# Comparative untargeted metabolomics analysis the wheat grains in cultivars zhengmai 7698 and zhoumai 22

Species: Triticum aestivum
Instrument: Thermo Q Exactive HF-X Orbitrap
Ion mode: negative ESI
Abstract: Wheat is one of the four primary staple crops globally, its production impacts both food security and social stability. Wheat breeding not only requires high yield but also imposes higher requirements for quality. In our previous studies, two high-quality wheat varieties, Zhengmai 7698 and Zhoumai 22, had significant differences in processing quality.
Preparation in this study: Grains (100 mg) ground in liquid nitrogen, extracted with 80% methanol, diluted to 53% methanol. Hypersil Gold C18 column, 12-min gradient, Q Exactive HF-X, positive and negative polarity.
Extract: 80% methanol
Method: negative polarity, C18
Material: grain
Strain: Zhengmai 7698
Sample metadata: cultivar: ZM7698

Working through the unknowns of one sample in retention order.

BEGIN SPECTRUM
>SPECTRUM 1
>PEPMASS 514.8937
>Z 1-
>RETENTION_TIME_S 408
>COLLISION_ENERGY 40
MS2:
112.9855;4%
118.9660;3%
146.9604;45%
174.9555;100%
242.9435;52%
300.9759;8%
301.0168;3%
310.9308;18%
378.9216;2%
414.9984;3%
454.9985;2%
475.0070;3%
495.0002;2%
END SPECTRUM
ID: Likely inorganic or metal-containing ion.

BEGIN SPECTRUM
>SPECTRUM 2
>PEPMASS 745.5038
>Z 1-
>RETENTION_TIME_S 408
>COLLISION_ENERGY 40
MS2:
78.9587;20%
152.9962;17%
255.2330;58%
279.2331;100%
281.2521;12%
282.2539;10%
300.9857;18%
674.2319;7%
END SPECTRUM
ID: The ion is C40H74O10P-. A better scan would help confirm this.

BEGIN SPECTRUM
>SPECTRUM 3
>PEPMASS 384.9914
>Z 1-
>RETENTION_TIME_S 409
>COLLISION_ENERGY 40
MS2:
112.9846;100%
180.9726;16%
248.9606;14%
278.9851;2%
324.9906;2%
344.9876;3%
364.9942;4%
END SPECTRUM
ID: Likely inorganic or metal-containing ion. The spectrum may be mixed.

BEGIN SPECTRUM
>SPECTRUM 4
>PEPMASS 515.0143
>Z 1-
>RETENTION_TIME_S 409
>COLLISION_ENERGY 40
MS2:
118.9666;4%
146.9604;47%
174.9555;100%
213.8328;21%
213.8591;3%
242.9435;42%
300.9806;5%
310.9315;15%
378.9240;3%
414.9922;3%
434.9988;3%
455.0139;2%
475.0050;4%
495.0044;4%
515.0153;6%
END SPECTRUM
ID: Likely inorganic or metal-containing ion. The spectrum may be mixed.

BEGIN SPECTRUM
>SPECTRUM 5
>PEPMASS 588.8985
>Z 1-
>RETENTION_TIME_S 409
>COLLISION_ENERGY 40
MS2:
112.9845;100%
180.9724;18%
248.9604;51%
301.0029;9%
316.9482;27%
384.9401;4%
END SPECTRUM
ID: Likely inorganic or metal-containing ion.

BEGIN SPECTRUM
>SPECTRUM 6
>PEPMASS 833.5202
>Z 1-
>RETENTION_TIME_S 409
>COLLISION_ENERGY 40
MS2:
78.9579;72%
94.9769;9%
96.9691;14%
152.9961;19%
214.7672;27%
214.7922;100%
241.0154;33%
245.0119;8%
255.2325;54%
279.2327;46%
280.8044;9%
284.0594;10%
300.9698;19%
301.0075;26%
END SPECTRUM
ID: The ion is C43H78O13P-. A better scan would help confirm this.

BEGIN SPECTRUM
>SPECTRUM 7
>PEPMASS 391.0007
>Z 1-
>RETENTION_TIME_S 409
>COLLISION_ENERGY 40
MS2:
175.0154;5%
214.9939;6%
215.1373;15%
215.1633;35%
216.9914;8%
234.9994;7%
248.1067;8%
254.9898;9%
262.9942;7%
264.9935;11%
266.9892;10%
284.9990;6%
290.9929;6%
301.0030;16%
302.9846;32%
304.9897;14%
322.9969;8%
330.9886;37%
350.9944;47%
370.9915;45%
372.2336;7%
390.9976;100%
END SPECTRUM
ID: Likely metal adduct ion. The spectrum may be mixed.

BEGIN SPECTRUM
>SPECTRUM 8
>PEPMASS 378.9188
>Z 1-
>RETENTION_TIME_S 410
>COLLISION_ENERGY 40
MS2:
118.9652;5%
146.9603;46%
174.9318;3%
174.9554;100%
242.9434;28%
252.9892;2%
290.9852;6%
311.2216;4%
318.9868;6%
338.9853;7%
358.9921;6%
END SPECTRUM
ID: Likely inorganic or metal-containing ion.

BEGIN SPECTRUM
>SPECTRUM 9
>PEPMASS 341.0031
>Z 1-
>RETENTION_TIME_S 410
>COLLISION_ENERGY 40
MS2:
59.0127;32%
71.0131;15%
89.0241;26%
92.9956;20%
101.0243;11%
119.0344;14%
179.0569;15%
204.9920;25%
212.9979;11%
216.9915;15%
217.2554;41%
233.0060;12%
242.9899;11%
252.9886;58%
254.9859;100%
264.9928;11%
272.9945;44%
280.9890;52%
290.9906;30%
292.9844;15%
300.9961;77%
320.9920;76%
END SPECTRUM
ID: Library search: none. Formula: undetermined. The spectrum may be mixed.

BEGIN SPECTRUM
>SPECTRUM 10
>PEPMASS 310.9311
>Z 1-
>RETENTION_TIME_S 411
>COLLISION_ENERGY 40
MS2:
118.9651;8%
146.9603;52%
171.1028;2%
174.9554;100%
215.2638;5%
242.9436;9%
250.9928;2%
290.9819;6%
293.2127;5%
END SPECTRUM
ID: Likely inorganic or metal-containing ion.

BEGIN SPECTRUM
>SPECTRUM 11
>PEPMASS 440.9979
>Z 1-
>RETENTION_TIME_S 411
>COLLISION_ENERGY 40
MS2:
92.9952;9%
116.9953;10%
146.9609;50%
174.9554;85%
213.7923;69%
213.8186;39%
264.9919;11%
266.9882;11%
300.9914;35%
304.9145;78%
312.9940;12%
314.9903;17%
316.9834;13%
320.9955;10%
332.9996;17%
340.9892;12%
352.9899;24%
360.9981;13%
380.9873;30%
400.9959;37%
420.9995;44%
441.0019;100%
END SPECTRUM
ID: Likely inorganic or metal-containing ion. A better scan would help confirm this. The spectrum may be mixed.

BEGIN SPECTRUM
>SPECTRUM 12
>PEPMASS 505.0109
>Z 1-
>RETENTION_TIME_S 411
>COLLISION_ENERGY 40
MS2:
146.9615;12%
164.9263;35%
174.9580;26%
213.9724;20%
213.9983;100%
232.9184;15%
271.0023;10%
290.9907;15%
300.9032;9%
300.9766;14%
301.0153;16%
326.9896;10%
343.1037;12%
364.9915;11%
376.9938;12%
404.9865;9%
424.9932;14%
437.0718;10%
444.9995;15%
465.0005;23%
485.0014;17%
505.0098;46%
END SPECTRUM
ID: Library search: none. Formula: undetermined. The spectrum may be mixed.

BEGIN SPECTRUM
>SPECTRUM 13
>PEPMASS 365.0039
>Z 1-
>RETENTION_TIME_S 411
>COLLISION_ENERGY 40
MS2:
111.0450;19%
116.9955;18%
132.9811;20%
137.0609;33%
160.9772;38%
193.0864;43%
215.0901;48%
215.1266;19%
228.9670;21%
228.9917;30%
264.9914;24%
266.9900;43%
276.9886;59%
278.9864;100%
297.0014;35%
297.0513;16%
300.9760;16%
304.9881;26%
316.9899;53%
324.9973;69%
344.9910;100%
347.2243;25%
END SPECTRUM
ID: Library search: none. Formula: undetermined. The spectrum may be mixed.

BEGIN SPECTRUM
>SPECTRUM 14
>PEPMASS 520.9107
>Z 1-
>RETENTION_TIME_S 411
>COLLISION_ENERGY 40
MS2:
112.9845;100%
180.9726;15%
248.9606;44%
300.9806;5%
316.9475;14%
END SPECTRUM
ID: Likely inorganic or metal-containing ion.

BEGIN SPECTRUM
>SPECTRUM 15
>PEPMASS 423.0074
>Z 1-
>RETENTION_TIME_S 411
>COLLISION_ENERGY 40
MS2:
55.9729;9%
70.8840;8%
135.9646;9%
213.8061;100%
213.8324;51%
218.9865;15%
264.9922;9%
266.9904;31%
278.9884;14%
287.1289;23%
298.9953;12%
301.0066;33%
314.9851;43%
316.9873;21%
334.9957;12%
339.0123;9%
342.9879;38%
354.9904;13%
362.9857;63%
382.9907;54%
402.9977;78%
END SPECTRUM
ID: Likely inorganic or metal-containing ion. A better scan would help confirm this. The spectrum may be mixed.
